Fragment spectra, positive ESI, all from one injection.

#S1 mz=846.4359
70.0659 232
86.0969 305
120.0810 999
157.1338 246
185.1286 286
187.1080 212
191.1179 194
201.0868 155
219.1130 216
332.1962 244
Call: By mass alone: 157.1338 C8H17N2O+, 120.0810 C8H10N+, 86.0969 C5H12N+. Retention time: 4.8 min.

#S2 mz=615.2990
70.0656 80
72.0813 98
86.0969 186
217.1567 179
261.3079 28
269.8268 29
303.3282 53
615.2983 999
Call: By mass alone: 86.0969 C5H12N+, 72.0813 C4H10N+, 70.0656 C4H8N+. Retention time: 4.8 min.

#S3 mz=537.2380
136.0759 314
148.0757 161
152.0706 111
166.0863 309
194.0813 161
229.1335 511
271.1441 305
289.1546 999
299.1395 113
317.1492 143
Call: By mass alone: 152.0706 C8H10NO2+, 148.0757 C9H10NO+, 136.0759 C8H10NO+. Retention time: 4.8 min.

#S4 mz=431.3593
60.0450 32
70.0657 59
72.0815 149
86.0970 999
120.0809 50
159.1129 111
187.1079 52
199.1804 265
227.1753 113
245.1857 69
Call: By mass alone: 159.1129 C7H15N2O2+, 120.0809 C8H10N+, 86.0970 C5H12N+, 72.0815 C4H10N+, 70.0657 C4H8N+. Retention time: 4.8 min.

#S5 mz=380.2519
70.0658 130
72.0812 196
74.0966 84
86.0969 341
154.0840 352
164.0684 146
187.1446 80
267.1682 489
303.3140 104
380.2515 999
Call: Ion C18H35N3NaO4+, likely [M+Na]+ of C18H35N3O4; structure open. Retention time: 4.8 min.
Peak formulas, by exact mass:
- m/z 380.2515 precursor
- m/z 267.1682 C12H24N2NaO3+
- m/z 187.1446 C9H19N2O2+
- m/z 164.0684 C7H11NNaO2+
- m/z 154.0840 C6H13NNaO2+
- m/z 86.0969 C5H12N+
- m/z 74.0966 C4H12N+
- m/z 72.0812 C4H10N+
- m/z 70.0658 C4H8N+

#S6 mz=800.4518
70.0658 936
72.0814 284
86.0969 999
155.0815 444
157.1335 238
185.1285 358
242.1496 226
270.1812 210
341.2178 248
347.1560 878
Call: By mass alone: 155.0815 C7H11N2O2+, 86.0969 C5H12N+, 72.0814 C4H10N+, 70.0658 C4H8N+. Retention time: 4.8 min.

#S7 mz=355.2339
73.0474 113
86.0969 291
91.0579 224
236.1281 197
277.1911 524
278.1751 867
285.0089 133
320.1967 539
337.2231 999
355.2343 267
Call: Ion C17H31N4O4+, likely [M+H]+ of C17H30N4O4; structure open. Retention time: 4.8 min.

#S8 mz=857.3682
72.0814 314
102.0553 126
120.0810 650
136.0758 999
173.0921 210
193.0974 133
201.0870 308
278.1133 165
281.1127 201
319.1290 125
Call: By mass alone: 173.0921 C7H13N2O3+, 136.0758 C8H10NO+, 120.0810 C8H10N+, 102.0553 C4H8NO2+, 72.0814 C4H10N+. Retention time: 4.9 min.

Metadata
Source: Leptolyngbya boryana PCC 6306
Instrument: Q Exactive HF
Preparation in this study: Shaking flask cultures centrifuged; supernatant extracted by SPE, cell pellet extracted with 80% methanol; Q Exactive HF non-targeted LC-MS/MS.
This injection: material: culture supernatant; extract: solid phase extraction; setting: shaking flask culture
Title: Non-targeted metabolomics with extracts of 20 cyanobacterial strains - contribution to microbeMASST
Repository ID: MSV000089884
